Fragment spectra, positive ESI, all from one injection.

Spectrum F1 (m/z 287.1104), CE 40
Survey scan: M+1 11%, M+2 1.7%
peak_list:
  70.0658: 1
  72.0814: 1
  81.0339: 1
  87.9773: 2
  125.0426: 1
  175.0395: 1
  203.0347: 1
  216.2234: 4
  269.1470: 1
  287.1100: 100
Small ions: 81.0339 C5H5O+, 72.0814 C4H10N+, 70.0658 C4H8N+. Often a marker: 70.0658 (proline immonium); isomers are possible. RT 281 s.

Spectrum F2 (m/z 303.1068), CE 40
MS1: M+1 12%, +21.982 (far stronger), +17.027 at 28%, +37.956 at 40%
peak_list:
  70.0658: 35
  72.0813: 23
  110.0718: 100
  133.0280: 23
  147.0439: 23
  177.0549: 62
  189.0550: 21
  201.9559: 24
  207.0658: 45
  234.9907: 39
Small ions: 110.0718 C5H8N3+, 72.0813 C4H10N+, 70.0658 C4H8N+. Often a marker: 110.0718 (histidine immonium), 70.0658 (proline immonium); isomers are possible. RT 284 s.

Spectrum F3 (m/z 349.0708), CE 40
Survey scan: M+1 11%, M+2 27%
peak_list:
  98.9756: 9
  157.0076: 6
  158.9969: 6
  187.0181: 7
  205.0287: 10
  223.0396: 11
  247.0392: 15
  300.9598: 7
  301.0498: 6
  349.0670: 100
Losses from the precursor: C6H10O5 to 187.0181. RT 286 s.

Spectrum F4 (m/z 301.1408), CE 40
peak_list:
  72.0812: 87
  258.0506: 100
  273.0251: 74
The ion is C16H22NaO4+. Another ion of the same compound would help confirm this. The spectrum may be mixed. RT 282 s.

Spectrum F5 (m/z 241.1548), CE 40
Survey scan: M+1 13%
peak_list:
  55.9352: 2
  58.0659: 8  # C3H8N+
  84.0813: 4  # C5H10N+
  128.1072: 3  # C7H14NO+
  181.0495: 1
  183.9124: 6
  196.0970: 5  # C10H14NO3+
  201.9229: 3
  227.9388: 3
  241.1546: 100  # C12H21N2O3+ (precursor)
Best ion formula, uncertain: C12H21N2O3+. RT 285 s.
Structure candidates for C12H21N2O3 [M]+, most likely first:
N,N-dimethyl-prolyl-proline, C[N+]1(C)CCCC1C(=O)N1CCCC1C(=O)O (0.41)
none of these (0.59)

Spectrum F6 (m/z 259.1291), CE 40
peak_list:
  59.0321: 35
  74.0243: 66  # C2H4NO2+
  84.0450: 77  # C4H6NO+
  127.0504: 100  # C5H7N2O2+
  130.0502: 49  # C5H8NO3+
  130.0862: 49  # C6H12NO2+
  183.9127: 40
  217.7951: 42
  245.2298: 61
  259.1288: 70  # C11H19N2O5+ (precursor)
C11H19N2O5+; most likely C11H18N2O5 as [M+H]+. No structure assigned. The spectrum may be mixed. RT 279 s.

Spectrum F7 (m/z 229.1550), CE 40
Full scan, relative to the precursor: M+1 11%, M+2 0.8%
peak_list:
  58.0659: 3  # C3H8N+
  60.0815: 3  # C3H10N+ protonated trimethylamine
  70.0658: 16  # C4H8N+ pyrrolinium (proline/pyrrolidine immonium)
  114.0553: 3  # C5H8NO2+
  114.0917: 1  # C6H12NO+
  124.0759: 2  # C7H10NO+
  142.0864: 23  # C7H12NO2+
  170.0818: 2  # C8H12NO3+
  214.1300: 2
  229.1547: 100  # C11H21N2O3+ (precursor)
[M]+ of C11H21N2O3, probably Tmap, CC(C(=O)N1CCCC1C(=O)[O-])[N+](C)(C)C. Class: Carboxylic acids and derivatives. RT 283 s.
Structure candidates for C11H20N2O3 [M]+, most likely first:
Tmap, CC(C(=O)N1CCCC1C(=O)[O-])[N+](C)(C)C (0.70)
none of these (0.30)

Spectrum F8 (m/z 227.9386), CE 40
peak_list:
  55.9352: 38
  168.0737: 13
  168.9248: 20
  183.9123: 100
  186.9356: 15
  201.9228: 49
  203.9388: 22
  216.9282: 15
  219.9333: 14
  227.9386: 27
Likely inorganic or metal-containing ion. The spectrum may be mixed. RT 279 s.

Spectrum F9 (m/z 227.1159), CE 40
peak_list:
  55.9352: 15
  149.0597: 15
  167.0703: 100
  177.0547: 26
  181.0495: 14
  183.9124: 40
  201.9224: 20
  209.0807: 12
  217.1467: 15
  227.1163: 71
Likely inorganic or metal-containing ion. This scan alone may not settle the call. The spectrum may be mixed. RT 283 s.

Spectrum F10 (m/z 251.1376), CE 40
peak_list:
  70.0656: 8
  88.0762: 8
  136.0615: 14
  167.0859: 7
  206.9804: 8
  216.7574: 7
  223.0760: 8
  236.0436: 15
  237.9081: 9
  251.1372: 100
The ion is C11H20N2NaO3+. Another ion of the same compound would help confirm this. The spectrum may be mixed. RT 284 s.

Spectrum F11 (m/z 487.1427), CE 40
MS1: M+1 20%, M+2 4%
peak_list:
  85.0289: 1  # C4H5O2+
  162.0290: 1  # C7H7NaO3+•
  203.0535: 1  # C6H12NaO6+
  215.1511: 4
  259.0792: 1  # C9H16NaO7+
  300.9607: 1
  325.0874: 1
  331.0997: 1  # C12H20NaO9+
  347.0954: 3  # C12H20NaO10+
  487.1420: 100  # C19H28NaO13+ (precursor)
C19H28NaO13+; most likely C19H28O13 as [M+Na]+. No structure assigned. RT 282 s.

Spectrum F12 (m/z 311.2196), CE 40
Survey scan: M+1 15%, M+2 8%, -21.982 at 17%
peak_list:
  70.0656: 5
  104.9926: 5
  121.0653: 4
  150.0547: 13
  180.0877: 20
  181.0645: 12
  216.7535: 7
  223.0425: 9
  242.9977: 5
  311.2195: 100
Small ions: 70.0656 C4H8N+. Often a marker: 70.0656 (proline immonium); isomers are possible. RT 284 s.

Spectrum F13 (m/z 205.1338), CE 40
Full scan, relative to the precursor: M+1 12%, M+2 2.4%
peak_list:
  58.0658: 26  # C3H8N+
  90.0553: 2
  145.9667: 1
  146.0604: 1
  162.0312: 1
  177.0547: 5
  177.9566: 2
  188.0915: 2
  191.9723: 2
  205.1334: 100  # C12H17N2O+ (precursor)
Best ion formula, uncertain: C12H17N2O+. This spectrum alone may not be enough to confirm it. RT 285 s.
Structure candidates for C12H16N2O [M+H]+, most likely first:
N-Methylcytisine, CN1CC2CC(C1)c1cccc(=O)n1C2 (0.36)
none of these (0.64)

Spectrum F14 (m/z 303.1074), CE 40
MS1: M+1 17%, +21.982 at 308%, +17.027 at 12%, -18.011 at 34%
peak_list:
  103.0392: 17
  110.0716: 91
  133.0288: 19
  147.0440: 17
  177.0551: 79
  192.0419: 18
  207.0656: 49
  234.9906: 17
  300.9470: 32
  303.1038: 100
Small ions: 110.0716 C5H8N3+, 103.0392 C4H7O3+. Often a marker: 110.0716 (histidine immonium); isomers are possible. RT 286 s.

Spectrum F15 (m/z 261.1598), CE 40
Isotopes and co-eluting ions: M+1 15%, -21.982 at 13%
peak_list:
  70.0656: 3  # C4H8N+
  72.0813: 3  # C4H10N+
  84.9602: 3
  86.0971: 6  # C5H12N+
  98.0968: 45  # C6H12N+
  114.0917: 7  # C6H12NO+
  214.2484: 6
  214.2746: 13
  233.0814: 3
  261.1598: 100  # C15H21N2O2+ (precursor)
Best ion formula, uncertain: C15H21N2O2+. RT 286 s.

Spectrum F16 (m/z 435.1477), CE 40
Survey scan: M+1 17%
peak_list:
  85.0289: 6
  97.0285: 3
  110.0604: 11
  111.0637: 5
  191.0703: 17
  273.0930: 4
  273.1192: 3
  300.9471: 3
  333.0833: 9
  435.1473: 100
Small ions: 110.0604 C6H8NO+, 97.0285 C5H5O2+, 85.0289 C4H5O2+. RT 284 s.

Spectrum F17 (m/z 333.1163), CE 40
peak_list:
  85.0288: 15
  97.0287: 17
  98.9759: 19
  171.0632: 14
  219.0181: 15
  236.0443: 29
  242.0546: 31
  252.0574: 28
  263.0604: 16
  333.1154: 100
Losses from the precursor: C3H9NO2 to 242.0546, C6H10O5 to 171.0632. Small ions: 97.0287 C5H5O2+, 85.0288 C4H5O2+. The spectrum may be mixed. RT 280 s.

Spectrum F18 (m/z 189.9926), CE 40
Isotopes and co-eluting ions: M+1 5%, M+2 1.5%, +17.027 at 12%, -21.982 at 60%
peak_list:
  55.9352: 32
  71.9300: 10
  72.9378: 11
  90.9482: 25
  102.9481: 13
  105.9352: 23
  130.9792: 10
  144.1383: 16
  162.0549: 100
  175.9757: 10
Likely inorganic or metal-containing ion. RT 280 s.

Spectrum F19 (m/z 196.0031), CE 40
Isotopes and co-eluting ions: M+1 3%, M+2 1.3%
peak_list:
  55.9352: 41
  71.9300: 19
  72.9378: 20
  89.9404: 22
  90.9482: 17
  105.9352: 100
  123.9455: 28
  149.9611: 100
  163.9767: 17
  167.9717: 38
Likely inorganic or metal-containing ion. RT 285 s.

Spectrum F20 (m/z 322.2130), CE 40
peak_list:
  70.0658: 17  # C4H8N+
  145.0286: 49  # C9H5O2+
  177.0548: 100  # C10H9O3+
  208.8838: 13
  215.9863: 19
  216.0132: 24
  218.8687: 42
  276.8738: 16
  308.9008: 37
  322.2147: 83  # C17H28N3O3+ (precursor)
Best ion formula, uncertain: C17H28N3O3+. The spectrum may be mixed. RT 280 s.

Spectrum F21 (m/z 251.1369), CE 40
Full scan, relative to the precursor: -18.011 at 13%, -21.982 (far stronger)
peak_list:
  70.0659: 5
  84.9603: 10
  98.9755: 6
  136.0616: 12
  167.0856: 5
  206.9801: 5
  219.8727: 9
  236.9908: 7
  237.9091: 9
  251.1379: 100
The ion is C11H20N2NaO3+. Another ion of the same compound would help confirm this. RT 283 s.

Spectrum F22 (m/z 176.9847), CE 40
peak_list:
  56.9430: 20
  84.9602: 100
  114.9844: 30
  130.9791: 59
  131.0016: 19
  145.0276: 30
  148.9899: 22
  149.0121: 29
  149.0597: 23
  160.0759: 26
Losses from the precursor: CH2O2 to 130.9791. The spectrum may be mixed. RT 281 s.

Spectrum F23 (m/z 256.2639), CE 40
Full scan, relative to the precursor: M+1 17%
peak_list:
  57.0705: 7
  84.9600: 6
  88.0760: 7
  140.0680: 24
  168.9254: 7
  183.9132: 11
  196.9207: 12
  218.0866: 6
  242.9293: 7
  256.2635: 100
C16H34NO+; most likely C16H33NO as [M+H]+. No structure assigned. RT 282 s.

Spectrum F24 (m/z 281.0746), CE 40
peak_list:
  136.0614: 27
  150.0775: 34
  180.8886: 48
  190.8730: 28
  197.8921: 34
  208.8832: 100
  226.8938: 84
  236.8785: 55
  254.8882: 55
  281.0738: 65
Likely inorganic or metal-containing ion. The spectrum may be mixed. RT 278 s.

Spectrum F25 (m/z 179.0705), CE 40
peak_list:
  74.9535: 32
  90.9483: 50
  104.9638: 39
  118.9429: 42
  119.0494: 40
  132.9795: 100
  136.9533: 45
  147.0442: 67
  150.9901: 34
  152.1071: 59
Losses from the precursor: CH4O to 147.0442, C2H4O2 to 119.0494. The spectrum may be mixed. RT 278 s.

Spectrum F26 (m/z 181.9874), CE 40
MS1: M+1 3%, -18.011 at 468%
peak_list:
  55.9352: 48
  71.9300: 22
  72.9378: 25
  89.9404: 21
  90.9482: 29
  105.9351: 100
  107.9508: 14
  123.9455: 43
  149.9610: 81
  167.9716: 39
Likely inorganic or metal-containing ion. RT 281 s.

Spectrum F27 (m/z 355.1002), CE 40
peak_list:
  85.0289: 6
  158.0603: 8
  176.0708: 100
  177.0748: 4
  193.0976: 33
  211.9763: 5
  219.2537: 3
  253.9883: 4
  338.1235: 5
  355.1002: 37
The ion is C14H20NaO9+. This scan alone may not settle the call. Some main peaks are unassigned, so the spectrum may be mixed. The spectrum may be mixed. RT 282 s.

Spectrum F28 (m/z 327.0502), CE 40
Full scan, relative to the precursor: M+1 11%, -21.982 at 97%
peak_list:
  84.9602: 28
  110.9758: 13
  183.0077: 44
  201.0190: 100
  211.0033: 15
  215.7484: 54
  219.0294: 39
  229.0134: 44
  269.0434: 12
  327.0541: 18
Likely metal adduct ion. RT 284 s.

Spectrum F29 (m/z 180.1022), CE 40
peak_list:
  53.9399: 11
  84.9602: 24
  88.9528: 9
  92.0500: 10  # C6H6N+
  103.9398: 22
  111.0442: 10  # C6H7O2+
  147.9658: 17
  152.0705: 15  # C8H10NO2+
  152.1070: 100  # C9H14NO+
  180.1021: 88  # C10H14NO2+ (precursor)
[M+H]+ of C10H13NO2; best candidate, uncertain: fusaric acid, CCCCc1ccc(C(=O)O)nc1. The spectrum may be mixed. RT 280 s.
Structure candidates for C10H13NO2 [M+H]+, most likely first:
fusaric acid, CCCCc1ccc(C(=O)O)nc1 (0.53)
none of these (0.47)

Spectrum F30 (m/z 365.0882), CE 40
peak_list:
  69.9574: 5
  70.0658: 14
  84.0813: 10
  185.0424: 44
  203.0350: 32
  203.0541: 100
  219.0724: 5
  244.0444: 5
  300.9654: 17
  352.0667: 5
Losses from the precursor: C6H10O5 to 203.0350. Small ions: 84.0813 C5H10N+, 70.0658 C4H8N+. The spectrum may be mixed. RT 283 s.

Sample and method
Species: Triticum aestivum
Instrument: Thermo Q Exactive HF-X Orbitrap
Sample: extract: 80% methanol; material: grain; method: positive polarity, C18; strain: Zhoumai 22; chromatography: Reversed phase; Thermo Hypersil GOLD C18 (100 x 2.1mm, 1.9um); cultivar: ZM22
Title: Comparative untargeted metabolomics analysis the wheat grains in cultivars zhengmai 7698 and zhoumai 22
